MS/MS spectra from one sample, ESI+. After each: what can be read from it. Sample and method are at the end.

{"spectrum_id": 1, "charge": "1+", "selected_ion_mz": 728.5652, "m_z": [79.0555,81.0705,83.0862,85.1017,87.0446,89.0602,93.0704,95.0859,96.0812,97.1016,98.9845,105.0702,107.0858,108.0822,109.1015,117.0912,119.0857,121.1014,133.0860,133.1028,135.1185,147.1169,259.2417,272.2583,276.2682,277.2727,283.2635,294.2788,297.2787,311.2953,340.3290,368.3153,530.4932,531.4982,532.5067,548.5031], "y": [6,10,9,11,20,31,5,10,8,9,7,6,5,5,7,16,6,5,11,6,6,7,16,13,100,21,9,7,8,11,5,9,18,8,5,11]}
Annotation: C41H78NO9+; most likely C41H77NO9 as [M+H]+. No structure assigned. Confidence 0.75. tR 6.5 min.
Peaks: 548.5031 C35H66NO3+ (C6H12O6 lost); 532.5067 C35H66NO2+ (C6H12O7 lost); 530.4932 C35H64NO2+ (C6H14O7 lost); 368.3153 C22H42NO3+; 311.2953 C20H39O2+; 297.2787 C19H37O2+; 294.2788 C19H36NO+; 283.2635 C18H35O2+; 276.2682 C19H34N+; 272.2583 C16H34NO2+; 259.2417 C19H31+; 147.1169 C11H15+; 121.1014 C9H13+; 119.0857 C9H11+; 117.0912 C6H13O2+; 109.1015 C8H13+; 107.0858 C8H11+; 105.0702 C8H9+; 97.1016 C7H13+; 96.0812 C6H10N+; 95.0859 C7H11+; 93.0704 C7H9+; 87.0446 C4H7O2+; 85.1017 C6H13+; 83.0862 C6H11+; 81.0705 C6H9+

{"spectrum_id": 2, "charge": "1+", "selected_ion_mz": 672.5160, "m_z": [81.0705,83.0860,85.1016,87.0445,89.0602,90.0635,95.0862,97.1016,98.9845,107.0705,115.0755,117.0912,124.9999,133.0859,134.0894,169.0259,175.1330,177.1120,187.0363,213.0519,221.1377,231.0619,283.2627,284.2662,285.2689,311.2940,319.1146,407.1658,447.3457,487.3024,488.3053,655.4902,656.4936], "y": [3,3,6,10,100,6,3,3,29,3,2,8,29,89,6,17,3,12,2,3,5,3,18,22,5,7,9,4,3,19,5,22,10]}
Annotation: Ion formula probably C34H72NO11+. What was isolated is the M+2 isotope of that ion. Confidence 0.73. tR 6.4 min.

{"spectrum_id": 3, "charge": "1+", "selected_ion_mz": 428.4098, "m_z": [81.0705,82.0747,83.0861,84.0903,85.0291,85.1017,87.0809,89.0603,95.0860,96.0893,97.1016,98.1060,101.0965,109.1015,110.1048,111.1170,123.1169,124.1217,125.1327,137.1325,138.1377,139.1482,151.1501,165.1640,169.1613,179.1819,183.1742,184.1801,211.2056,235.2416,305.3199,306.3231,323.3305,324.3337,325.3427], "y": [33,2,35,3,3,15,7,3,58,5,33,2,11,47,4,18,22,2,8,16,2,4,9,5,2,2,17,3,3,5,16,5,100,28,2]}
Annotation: Ion formula probably C26H54NO3+. Confidence 0.88. tR 6.4 min.
Peaks: 323.3305 C22H43O+ (C4H11NO2 lost); 235.2416 C17H31+ (C9H23NO3 lost); 183.1742 C12H23O+; 165.1640 C12H21+; 137.1325 C10H17+; 125.1327 C9H17+; 123.1169 C9H15+; 111.1170 C8H15+; 109.1015 C8H13+; 101.0965 C6H13O+; 97.1016 C7H13+; 95.0860 C7H11+; 87.0809 C5H11O+; 85.1017 C6H13+; 83.0861 C6H11+; 81.0705 C6H9+

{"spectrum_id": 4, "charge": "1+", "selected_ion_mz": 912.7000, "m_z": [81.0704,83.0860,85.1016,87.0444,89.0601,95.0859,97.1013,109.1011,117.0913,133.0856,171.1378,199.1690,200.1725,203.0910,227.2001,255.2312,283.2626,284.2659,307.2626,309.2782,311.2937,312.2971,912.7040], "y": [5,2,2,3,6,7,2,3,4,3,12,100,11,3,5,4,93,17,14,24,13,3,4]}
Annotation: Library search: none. No confident formula. Fragments with one fitting formula: 95.0859 C7H11+, 89.0601 C4H9O2+, 81.0704 C6H9+. tR 6.7 min.

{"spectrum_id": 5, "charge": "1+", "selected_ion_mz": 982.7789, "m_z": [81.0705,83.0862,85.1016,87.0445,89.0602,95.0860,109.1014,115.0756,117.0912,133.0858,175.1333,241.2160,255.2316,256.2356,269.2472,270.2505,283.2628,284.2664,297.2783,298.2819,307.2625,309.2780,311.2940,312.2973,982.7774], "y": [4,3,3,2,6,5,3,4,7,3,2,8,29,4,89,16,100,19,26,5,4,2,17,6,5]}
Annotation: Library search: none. No confident formula. Fragments with one fitting formula: 95.0860 C7H11+, 89.0602 C4H9O2+. tR 6.7 min.

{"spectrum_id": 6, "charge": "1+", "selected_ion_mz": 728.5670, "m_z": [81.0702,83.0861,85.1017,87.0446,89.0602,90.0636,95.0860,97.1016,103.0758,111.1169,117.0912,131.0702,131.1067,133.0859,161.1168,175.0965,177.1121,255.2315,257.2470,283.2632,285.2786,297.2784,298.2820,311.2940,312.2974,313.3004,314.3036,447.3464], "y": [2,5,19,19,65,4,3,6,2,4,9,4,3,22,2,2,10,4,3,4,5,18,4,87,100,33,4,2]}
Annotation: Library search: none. No confident formula. Fragments with one fitting formula: 97.1016 C7H13+, 89.0602 C4H9O2+, 87.0446 C4H7O2+, 85.1017 C6H13+, 83.0861 C6H11+. Possible markers: 89.0602 (polyethylene glycol unit). tR 6.0 min.

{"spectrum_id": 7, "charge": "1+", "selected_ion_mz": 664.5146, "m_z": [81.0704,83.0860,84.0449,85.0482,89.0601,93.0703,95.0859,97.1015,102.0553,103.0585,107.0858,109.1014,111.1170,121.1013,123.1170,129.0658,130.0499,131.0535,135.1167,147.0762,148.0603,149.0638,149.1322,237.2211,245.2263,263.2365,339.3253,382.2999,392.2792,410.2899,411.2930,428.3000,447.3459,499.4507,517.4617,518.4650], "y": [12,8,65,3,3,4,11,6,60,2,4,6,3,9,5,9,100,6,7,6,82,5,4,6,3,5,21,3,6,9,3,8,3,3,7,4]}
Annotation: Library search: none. No confident formula. Fragments with one fitting formula: 147.0762 C5H11N2O3+, 135.1167 C10H15+, 130.0499 C5H8NO3+, 129.0658 C5H9N2O2+, 121.1013 C9H13+, 109.1014 C8H13+, 102.0553 C4H8NO2+, 97.1015 C7H13+, 95.0859 C7H11+, 84.0449 C4H6NO+, 83.0860 C6H11+, 81.0704 C6H9+. Possible markers: 84.0449 (glutamate or glutamine fragment). tR 6.3 min.

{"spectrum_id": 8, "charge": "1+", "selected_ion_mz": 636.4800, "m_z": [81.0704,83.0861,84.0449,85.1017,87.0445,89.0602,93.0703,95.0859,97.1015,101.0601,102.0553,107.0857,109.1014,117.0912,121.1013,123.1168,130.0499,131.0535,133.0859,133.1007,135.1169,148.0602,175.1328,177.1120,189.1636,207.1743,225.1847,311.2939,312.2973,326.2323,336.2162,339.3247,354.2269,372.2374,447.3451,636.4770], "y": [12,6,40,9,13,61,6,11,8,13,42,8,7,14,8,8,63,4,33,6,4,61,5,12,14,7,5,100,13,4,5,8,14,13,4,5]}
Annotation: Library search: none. No confident formula. Fragments with one fitting formula: 130.0499 C5H8NO3+, 123.1168 C9H15+, 121.1013 C9H13+, 109.1014 C8H13+, 107.0857 C8H11+, 102.0553 C4H8NO2+, 101.0601 C5H9O2+, 97.1015 C7H13+, 95.0859 C7H11+, 93.0703 C7H9+, 89.0602 C4H9O2+, 87.0445 C4H7O2+, 85.1017 C6H13+, 84.0449 C4H6NO+, 83.0861 C6H11+, 81.0704 C6H9+. Possible markers: 89.0602 (polyethylene glycol unit), 84.0449 (glutamate or glutamine fragment). tR 6.1 min.

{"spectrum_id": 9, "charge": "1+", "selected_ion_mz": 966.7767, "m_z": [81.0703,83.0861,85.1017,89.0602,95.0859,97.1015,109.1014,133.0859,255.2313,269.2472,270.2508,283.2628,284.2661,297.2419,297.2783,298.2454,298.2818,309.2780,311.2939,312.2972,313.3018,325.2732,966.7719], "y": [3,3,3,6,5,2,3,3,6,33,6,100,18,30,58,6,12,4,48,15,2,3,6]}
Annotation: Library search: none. No confident formula. Fragments with one fitting formula: 95.0859 C7H11+, 89.0602 C4H9O2+. tR 6.7 min.

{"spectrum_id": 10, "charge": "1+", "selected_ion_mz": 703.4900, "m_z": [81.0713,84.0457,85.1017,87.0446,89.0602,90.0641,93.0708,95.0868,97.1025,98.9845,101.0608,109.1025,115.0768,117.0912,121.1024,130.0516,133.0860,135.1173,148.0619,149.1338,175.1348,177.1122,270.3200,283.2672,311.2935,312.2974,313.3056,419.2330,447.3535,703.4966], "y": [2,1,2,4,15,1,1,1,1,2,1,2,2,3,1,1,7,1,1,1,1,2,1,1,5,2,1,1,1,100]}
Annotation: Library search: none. Tentative formulas, best first: C40H67N2O8+ 0.11. Fragments with one fitting formula: 93.0708 C7H9+, 89.0602 C4H9O2+, 87.0446 C4H7O2+, 85.1017 C6H13+. Possible markers: 89.0602 (polyethylene glycol unit). tR 6.1 min.

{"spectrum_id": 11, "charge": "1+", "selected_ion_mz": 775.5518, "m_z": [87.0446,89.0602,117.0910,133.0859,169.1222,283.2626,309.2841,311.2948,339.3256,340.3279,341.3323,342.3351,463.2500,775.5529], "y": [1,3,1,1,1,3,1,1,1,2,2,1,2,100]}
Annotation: C40H80NaO12+; most likely C40H80O12 as [M+Na]+. No structure assigned. This ion alone may not settle the call. Confidence 0.77. tR 6.2 min.
Peaks: 775.5529 precursor; 463.2500 C20H40NaO10+; 339.3256 C22H43O2+; 311.2948 C20H39O2+; 283.2626 C18H35O2+; 169.1222 C10H17O2+; 117.0910 C6H13O2+; 89.0602 C4H9O2+; 87.0446 C4H7O2+

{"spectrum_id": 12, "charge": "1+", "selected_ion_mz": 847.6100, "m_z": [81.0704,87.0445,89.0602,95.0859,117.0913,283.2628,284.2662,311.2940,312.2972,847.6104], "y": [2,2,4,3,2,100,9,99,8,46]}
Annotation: Ion formula probably C44H88NaO13+. This ion alone may not settle the call. Confidence 0.69. tR 6.6 min.
Peaks: 847.6104 precursor; 311.2940 C20H39O2+; 283.2628 C18H35O2+

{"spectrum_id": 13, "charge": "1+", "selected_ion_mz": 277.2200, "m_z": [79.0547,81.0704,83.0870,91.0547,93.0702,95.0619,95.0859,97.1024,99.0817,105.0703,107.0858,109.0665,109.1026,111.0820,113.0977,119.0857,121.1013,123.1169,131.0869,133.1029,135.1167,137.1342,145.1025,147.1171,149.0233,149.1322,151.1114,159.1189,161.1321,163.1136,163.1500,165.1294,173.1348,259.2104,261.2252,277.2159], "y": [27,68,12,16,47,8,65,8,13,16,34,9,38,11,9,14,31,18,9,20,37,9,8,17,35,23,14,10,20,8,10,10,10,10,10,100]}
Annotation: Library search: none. No confident formula. Precursor loses H2O to 259.2104. tR 6.1 min.

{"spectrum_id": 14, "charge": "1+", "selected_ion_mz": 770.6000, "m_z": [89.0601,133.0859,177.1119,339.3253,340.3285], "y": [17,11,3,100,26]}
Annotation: C40H84NO12+; most likely C40H80O12 as [M+NH4]+. No structure assigned. Confidence 0.85. tR 6.2 min.
Peaks: 339.3253 C22H43O2+; 89.0601 C4H9O2+
Possible structures for C40H80O12 [M+NH4]+ (probability): CCCCCCCCCCCCCCCCCCCC(=O)OCCOCCOCCOCCOCCOCCOCCOCCOCCOCCO (in silico), p=0.14; CCCCCCCCC=CCCCCCCCCOCCOCCOCCOCCOCCOCCOCCOCCOCCOCCOCCO (in silico), p=0.03; none of these, p=0.83

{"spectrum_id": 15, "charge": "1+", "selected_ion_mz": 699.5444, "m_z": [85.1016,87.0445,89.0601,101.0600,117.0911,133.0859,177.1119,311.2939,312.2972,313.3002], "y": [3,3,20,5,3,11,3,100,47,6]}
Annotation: [M+NH4]+ of C36H72O11; a weak lead is CCCCCCCCCCCCCCCCCC(=O)OCCOCCOCCOCCOCCOCCOCCOCCOCCO or something close to it. What was isolated is the M+1 isotope of that ion. Confidence 0.58. tR 6.2 min.

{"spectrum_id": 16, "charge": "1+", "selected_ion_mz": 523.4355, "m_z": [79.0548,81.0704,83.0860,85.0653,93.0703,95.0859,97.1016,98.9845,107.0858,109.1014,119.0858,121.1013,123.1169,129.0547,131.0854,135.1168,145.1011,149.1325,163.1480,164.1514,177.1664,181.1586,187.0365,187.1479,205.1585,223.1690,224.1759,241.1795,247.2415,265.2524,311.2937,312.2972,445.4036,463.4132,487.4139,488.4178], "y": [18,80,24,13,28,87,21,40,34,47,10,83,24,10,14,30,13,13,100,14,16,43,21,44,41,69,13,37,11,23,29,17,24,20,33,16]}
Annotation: C32H59O5+; most likely C32H58O5 as [M+H]+. No structure assigned. Confidence 0.80. tR 6.5 min.
Peaks: 487.4139 C32H55O3+ (2 H2O lost); 463.4132 C30H55O3+ (C2H4O2 lost); 445.4036 C30H53O2+ (C2H6O3 lost); 311.2937 C20H39O2+; 265.2524 C18H33O+; 247.2415 C18H31+; 241.1795 C14H25O3+; 223.1690 C14H23O2+; 205.1585 C14H21O+; 187.1479 C14H19+; 181.1586 C12H21O+; 163.1480 C12H19+; 149.1325 C11H17+; 145.1011 C11H13+; 135.1168 C10H15+; 131.0854 C10H11+; 129.0547 C6H9O3+; 123.1169 C9H15+; 121.1013 C9H13+; 119.0858 C9H11+; 109.1014 C8H13+; 107.0858 C8H11+; 97.1016 C7H13+; 95.0859 C7H11+; 93.0703 C7H9+; 85.0653 C5H9O+; 83.0860 C6H11+; 81.0704 C6H9+; 79.0548 C6H7+

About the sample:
Organism or sample type: Homo sapiens
MS platform: Q Exactive
Study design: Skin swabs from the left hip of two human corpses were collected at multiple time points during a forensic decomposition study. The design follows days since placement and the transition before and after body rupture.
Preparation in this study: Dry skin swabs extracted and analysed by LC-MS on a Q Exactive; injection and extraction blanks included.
Material: skin swab, left hip (dry swab)
Time: 14 days since placement
Clinical group: post rupture
Data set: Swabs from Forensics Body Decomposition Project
Tags: Corpse, Swab, Decomposition
MassIVE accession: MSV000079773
